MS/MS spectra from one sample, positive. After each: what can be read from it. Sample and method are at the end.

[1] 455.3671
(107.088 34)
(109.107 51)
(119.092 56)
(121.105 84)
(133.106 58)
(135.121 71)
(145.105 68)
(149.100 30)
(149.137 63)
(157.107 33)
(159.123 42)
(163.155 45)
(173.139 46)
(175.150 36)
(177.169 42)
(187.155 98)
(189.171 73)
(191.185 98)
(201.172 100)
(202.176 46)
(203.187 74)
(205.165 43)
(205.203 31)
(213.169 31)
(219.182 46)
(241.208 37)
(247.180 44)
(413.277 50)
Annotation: Fragments with one fitting formula: 163.155 C6H19N4O+. Retention time: 491 s.

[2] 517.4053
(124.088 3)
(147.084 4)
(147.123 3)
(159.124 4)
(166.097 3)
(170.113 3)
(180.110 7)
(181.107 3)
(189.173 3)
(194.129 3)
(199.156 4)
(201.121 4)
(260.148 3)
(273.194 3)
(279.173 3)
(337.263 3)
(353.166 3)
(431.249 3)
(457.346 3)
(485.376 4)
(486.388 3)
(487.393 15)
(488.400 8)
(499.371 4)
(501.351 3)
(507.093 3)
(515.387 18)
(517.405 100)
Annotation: Precursor loses CH2O to 487.393, CH4O to 485.376. Retention time: 493 s.

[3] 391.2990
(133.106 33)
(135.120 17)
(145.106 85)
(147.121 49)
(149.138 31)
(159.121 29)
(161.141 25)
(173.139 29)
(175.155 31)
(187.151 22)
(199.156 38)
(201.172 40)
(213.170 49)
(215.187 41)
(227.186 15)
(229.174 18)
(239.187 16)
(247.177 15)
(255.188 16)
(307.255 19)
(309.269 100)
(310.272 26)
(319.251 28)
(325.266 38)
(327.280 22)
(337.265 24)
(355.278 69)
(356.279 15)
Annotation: Precursor loses 2 H2O to 355.278, 3 H2O to 337.265, CH2O2 + H2O to 327.280. Fragments with one fitting formula: 161.141 C6H17N4O+, 149.138 C5H17N4O+. Retention time: 482 s.

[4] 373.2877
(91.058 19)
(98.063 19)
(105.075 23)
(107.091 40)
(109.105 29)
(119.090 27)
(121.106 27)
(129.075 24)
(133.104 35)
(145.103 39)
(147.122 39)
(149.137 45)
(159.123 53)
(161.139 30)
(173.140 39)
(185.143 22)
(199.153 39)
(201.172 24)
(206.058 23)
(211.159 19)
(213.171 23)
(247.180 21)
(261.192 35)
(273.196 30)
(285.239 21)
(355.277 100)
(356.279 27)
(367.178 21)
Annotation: Precursor loses H2O to 355.277. Fragments with one fitting formula: 161.139 C6H17N4O+. Retention time: 446 s.

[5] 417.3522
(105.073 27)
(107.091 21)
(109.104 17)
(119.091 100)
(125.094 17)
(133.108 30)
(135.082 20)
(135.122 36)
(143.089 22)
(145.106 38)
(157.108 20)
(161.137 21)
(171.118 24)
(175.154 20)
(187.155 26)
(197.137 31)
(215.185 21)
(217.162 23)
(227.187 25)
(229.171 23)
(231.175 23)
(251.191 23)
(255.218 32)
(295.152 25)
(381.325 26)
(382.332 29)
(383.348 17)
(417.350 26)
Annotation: No confident match or formula. Retention time: 492 s.

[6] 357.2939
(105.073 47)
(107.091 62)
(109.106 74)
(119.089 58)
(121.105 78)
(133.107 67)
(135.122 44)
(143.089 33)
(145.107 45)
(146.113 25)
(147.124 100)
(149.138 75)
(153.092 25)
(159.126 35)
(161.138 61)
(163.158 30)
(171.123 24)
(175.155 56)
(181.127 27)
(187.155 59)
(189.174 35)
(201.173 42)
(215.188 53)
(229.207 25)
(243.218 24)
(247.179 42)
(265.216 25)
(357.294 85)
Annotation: Fragments with one fitting formula: 149.138 C5H17N4O+, 147.124 C5H15N4O+. Retention time: 454 s.

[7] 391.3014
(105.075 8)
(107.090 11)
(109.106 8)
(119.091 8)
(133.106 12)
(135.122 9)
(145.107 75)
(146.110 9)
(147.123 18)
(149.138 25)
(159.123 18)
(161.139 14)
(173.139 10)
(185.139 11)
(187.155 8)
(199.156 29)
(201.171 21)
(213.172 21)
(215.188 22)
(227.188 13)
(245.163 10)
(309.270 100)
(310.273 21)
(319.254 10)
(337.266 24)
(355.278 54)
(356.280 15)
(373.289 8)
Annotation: Precursor loses 2 H2O to 355.278. Fragments with one fitting formula: 149.138 C5H17N4O+. Retention time: 472 s.

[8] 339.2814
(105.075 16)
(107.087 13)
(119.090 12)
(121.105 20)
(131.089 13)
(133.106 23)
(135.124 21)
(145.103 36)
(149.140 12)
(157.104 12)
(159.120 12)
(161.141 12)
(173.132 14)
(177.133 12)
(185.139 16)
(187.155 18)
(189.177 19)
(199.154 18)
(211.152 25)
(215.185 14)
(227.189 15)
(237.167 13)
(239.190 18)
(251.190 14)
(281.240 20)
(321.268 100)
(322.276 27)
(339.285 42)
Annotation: Fragments with one fitting formula: 161.141 C6H17N4O+, 149.140 C5H17N4O+, 107.087 C8H11+. Retention time: 503 s.

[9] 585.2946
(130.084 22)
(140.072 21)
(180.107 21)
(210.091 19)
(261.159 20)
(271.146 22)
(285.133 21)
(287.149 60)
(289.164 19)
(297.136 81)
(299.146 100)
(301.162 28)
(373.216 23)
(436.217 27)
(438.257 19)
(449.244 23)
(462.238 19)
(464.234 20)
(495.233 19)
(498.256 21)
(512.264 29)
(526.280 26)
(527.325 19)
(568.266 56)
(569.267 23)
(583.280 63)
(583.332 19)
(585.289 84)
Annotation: Precursor loses NH3 to 568.266. Ranked ion formulas (unconfirmed): C27H45N4O8S+ 0.32; C30H41N4O8+ 0.16. Retention time: 487 s.

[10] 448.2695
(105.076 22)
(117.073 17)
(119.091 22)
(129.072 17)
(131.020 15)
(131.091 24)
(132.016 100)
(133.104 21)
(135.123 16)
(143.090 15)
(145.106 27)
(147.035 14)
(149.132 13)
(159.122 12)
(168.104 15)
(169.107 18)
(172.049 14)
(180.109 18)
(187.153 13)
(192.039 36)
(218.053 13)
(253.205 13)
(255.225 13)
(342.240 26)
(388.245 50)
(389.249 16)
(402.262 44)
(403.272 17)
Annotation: Precursor loses CH2O2 to 402.262, C2H4O2 to 388.245. Retention time: 498 s.

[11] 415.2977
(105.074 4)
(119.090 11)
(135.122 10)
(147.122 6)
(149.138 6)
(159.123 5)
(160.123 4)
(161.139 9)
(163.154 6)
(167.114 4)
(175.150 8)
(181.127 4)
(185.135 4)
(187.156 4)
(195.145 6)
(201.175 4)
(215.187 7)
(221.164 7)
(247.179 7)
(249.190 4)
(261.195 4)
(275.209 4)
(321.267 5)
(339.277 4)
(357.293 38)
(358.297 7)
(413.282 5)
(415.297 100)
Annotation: Fragments with one fitting formula: 163.154 C6H19N4O+, 161.139 C6H17N4O+, 149.138 C5H17N4O+. Retention time: 502 s.

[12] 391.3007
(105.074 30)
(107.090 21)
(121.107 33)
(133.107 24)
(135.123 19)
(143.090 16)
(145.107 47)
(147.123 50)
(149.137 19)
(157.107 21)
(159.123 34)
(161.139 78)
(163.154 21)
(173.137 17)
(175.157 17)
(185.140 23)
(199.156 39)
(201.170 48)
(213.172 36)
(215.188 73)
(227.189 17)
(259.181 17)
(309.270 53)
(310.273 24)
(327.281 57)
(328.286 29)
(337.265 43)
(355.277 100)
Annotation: Precursor loses 2 H2O to 355.277. Fragments with one fitting formula: 163.154 C6H19N4O+. Retention time: 454 s.

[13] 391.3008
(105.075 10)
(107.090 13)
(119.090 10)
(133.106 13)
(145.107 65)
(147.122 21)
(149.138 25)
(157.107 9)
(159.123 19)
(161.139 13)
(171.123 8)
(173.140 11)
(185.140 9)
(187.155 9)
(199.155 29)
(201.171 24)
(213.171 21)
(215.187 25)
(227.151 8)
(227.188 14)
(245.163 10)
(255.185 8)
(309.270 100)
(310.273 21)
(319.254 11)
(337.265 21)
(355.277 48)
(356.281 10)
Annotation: Precursor loses 2 H2O to 355.277. Fragments with one fitting formula: 149.138 C5H17N4O+. Retention time: 473 s.

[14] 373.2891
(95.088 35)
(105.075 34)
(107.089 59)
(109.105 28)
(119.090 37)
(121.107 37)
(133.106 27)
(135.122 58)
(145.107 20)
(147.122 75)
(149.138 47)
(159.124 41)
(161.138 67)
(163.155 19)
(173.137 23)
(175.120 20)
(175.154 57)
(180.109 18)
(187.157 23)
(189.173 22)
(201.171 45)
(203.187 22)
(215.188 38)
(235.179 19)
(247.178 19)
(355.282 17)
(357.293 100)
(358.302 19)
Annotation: Precursor loses H2O to 355.282. Fragments with one fitting formula: 163.155 C6H19N4O+, 149.138 C5H17N4O+. Retention time: 453 s.

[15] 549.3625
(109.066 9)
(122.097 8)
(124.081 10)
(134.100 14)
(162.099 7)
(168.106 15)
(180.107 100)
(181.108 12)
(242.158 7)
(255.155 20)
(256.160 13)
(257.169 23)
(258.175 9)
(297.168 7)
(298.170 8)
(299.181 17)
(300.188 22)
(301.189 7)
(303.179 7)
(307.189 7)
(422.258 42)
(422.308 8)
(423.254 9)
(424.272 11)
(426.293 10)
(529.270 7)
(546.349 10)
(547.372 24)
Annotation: Fragments with one fitting formula: 122.097 C8H12N+, 109.066 C7H9O+. Retention time: 434 s.

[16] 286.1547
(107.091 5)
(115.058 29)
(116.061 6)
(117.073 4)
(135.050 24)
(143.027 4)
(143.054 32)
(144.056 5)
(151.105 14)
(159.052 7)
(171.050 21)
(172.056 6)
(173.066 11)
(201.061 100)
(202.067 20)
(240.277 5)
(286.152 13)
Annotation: Ion C16H20N3O2+, likely [M+H]+ of C16H19N3O2; structure open. Much of the strong signal is not assigned to this ion. Retention time: 488 s.

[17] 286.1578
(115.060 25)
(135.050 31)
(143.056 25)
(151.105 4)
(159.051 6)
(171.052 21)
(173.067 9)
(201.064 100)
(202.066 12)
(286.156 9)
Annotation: Ion C16H20N3O2+, likely [M+H]+ of C16H19N3O2; structure open. Much of the strong signal is not assigned to this ion. Retention time: 457 s.

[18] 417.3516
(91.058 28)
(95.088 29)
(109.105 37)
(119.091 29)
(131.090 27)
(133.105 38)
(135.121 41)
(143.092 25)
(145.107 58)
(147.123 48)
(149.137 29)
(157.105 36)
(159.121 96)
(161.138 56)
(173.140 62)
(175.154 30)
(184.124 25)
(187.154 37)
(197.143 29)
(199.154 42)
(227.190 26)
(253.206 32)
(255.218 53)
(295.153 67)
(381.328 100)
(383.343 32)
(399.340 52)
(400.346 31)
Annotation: Precursor loses H2O to 399.340, 2 H2O to 381.328. Retention time: 439 s.

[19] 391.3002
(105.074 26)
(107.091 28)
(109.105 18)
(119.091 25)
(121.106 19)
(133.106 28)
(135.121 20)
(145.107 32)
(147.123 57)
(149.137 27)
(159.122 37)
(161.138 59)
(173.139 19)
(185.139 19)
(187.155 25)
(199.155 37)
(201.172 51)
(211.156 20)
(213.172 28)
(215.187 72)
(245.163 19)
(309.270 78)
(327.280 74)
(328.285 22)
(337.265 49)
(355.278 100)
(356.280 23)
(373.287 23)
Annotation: Precursor loses H2O to 373.287, 2 H2O to 355.278. Retention time: 453 s.

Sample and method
Source: Homo sapiens
MS platform: maXis
Study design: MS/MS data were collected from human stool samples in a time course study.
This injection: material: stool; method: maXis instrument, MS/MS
Data set: Human Stool Study from Human Stool
MassIVE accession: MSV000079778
